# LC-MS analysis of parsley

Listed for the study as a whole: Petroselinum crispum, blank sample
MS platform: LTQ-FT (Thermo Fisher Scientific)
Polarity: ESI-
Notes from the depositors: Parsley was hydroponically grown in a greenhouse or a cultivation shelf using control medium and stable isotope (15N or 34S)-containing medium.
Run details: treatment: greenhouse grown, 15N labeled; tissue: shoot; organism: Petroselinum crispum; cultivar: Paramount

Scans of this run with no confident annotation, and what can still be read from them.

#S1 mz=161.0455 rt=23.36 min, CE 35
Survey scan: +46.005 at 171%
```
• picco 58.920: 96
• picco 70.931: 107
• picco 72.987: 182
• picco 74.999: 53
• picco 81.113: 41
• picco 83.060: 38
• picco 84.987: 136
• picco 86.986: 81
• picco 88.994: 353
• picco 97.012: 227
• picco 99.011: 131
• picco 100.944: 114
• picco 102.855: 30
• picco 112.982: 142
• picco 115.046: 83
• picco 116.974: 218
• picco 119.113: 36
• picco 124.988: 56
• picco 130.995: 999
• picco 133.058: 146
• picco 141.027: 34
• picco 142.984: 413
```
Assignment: Ion formula probably C6H9O5-. Some main peaks are unassigned, so the spectrum may be mixed.

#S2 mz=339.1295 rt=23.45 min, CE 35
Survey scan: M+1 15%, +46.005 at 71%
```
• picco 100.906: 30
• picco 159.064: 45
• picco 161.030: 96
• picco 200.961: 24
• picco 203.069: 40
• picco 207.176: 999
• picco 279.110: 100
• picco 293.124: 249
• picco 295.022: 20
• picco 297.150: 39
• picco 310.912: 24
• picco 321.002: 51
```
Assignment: Ion formula probably C13H23O10-. Some main peaks are unassigned, so the spectrum may be mixed.

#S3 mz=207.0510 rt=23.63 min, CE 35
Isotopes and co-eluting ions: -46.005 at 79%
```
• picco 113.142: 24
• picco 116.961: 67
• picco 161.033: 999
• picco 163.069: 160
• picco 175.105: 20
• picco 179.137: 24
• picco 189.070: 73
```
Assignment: Ion formula probably C7H11O7-. A better scan would help confirm this. Some main peaks are unassigned, so the spectrum may be mixed.

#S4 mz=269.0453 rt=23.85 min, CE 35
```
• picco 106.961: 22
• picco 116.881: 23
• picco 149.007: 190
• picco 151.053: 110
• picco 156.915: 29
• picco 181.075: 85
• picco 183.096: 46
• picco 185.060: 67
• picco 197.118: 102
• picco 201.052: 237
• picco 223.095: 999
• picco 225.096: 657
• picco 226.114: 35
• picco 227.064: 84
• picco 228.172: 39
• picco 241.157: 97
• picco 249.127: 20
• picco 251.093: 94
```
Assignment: Ion formula probably C15H9O5-. Some main peaks are unassigned, so the spectrum may be mixed. The spectrum may be mixed.

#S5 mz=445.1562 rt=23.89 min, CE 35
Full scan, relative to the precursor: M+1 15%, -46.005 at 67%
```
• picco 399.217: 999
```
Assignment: Ion formula probably C16H29O14-. A better scan would help confirm this. Some main peaks are unassigned, so the spectrum may be mixed.

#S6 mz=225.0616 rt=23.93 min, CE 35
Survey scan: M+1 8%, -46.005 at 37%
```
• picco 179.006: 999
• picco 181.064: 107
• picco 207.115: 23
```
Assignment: Ion formula probably C7H13O8-. A better scan would help confirm this. Some main peaks are unassigned, so the spectrum may be mixed.

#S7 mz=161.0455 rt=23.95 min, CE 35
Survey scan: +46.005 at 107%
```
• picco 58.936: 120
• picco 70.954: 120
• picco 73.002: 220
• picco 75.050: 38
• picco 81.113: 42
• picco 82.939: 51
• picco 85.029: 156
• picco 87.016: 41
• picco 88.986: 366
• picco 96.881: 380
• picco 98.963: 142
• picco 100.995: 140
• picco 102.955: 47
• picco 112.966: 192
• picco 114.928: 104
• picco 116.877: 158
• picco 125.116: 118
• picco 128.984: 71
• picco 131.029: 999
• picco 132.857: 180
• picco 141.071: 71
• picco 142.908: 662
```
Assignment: Ion formula probably C6H9O5-. Some main peaks are unassigned, so the spectrum may be mixed.

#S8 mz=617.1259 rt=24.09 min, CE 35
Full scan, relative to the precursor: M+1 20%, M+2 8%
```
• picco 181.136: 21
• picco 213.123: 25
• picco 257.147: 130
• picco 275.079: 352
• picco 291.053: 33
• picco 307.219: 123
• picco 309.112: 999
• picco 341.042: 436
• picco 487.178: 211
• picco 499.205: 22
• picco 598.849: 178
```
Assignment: Candidate ion formulas, none certain: C19H31N4O15P2- (score 0.71, explains 76%). Top candidate: [M-H]- of C19H32N4O15P2.

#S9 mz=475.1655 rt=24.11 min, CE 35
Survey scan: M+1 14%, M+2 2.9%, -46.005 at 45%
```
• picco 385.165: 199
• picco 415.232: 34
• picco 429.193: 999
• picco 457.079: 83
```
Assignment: Candidate ion formulas, none certain: C25H26F3N2O2S- (score 0.48, explains 70%).

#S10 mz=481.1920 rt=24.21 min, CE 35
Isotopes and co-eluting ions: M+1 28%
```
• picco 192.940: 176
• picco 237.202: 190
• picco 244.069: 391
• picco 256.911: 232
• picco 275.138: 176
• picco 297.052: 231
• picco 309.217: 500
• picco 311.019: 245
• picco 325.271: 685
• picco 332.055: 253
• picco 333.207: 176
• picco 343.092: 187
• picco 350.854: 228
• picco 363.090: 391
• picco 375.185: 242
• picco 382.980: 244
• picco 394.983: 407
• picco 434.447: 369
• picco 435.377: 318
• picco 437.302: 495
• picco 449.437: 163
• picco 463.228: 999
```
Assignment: Ion formula probably C20H33O13-. A better scan would help confirm this. Some main peaks are unassigned, so the spectrum may be mixed.

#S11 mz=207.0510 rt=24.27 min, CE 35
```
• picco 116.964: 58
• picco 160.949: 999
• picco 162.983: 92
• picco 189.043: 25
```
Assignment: Ion formula probably C7H11O7-. Some main peaks are unassigned, so the spectrum may be mixed. The spectrum may be mixed.

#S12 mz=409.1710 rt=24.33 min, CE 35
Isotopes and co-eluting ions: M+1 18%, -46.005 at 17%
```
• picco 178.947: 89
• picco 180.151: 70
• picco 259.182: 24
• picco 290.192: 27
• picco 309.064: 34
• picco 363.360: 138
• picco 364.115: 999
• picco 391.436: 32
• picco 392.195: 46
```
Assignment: Ion formula probably C17H29O11-. A better scan would help confirm this. Some main peaks are unassigned, so the spectrum may be mixed.

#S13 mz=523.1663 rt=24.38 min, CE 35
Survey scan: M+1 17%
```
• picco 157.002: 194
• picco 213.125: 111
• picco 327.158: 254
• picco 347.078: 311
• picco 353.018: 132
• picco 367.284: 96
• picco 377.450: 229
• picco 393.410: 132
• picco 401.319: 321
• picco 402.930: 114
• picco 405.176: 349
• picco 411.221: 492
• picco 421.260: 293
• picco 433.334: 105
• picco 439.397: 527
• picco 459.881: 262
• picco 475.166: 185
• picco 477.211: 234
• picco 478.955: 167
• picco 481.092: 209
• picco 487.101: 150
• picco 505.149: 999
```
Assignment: Ion formula probably C19H30F3O13-. This ion alone may not settle the call. Some main peaks are unassigned, so the spectrum may be mixed.

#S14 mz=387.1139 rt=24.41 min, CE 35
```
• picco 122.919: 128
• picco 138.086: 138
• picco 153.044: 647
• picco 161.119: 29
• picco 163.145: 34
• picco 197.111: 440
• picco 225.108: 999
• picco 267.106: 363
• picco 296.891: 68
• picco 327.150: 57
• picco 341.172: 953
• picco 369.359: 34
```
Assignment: Ion formula probably C13H23O13-. This ion alone may not settle the call. Some main peaks are unassigned, so the spectrum may be mixed. The spectrum may be mixed.

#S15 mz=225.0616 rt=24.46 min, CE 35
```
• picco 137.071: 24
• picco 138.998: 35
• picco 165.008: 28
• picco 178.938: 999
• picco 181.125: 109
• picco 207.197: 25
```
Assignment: Ion formula probably C7H13O8-. A better scan would help confirm this. Some main peaks are unassigned, so the spectrum may be mixed. The spectrum may be mixed.

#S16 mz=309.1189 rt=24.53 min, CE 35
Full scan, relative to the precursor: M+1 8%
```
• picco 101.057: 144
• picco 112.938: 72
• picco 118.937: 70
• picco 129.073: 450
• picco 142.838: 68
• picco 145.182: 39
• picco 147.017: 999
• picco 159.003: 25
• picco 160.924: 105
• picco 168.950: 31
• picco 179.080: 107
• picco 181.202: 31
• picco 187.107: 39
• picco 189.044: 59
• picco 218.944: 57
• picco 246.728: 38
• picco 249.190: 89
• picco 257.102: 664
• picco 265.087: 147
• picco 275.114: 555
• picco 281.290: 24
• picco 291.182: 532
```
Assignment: Candidate ion formulas, none certain: C13H17N4O5- (score 0.08, explains 40%).

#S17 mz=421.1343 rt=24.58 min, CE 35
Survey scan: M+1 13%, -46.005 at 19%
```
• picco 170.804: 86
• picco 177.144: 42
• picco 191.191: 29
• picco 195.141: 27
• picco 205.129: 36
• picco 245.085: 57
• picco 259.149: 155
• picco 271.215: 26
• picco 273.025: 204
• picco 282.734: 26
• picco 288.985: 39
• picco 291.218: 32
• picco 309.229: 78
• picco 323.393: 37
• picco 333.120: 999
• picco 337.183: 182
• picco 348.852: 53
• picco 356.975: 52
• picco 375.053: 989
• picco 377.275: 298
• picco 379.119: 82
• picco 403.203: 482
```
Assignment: Ion formula probably C17H25O12-. A better scan would help confirm this. Some main peaks are unassigned, so the spectrum may be mixed.

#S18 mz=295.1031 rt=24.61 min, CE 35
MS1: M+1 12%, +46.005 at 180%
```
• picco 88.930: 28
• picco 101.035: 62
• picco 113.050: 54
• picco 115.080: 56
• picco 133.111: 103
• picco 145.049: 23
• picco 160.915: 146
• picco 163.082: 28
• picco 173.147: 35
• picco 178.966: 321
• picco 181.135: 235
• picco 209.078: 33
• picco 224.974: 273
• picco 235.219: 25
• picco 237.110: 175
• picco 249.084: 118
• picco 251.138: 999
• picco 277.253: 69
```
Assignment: Ion formula probably C11H19O9-. This ion alone may not settle the call. Some main peaks are unassigned, so the spectrum may be mixed.

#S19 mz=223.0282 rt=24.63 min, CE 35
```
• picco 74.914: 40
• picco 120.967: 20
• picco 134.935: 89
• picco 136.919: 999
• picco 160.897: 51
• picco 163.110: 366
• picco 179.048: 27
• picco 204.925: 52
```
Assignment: Likely inorganic or metal-containing ion. Estimated probability 0.65. The spectrum may be mixed.

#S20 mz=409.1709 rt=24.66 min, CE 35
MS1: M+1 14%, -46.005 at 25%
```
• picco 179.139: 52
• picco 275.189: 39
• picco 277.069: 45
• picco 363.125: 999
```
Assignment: Ion formula probably C17H29O11-. A better scan would help confirm this. Some main peaks are unassigned, so the spectrum may be mixed.

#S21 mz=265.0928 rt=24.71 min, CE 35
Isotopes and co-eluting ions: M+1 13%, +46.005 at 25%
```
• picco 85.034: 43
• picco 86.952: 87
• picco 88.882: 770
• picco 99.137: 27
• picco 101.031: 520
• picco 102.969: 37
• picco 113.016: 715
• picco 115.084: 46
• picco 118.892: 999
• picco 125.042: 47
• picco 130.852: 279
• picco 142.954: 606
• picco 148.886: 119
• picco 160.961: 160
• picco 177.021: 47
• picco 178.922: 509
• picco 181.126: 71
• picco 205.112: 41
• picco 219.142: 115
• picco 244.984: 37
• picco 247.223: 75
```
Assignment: Ion formula probably C10H17O8-. This ion alone may not settle the call. Some main peaks are unassigned, so the spectrum may be mixed.

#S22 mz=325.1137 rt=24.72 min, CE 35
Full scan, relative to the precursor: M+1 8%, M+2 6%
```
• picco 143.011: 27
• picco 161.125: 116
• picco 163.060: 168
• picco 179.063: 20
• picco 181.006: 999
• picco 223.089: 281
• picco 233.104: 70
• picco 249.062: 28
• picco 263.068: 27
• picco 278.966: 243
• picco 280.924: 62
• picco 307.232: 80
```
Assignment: Ion formula probably C12H21O10-. A better scan would help confirm this. Some main peaks are unassigned, so the spectrum may be mixed.
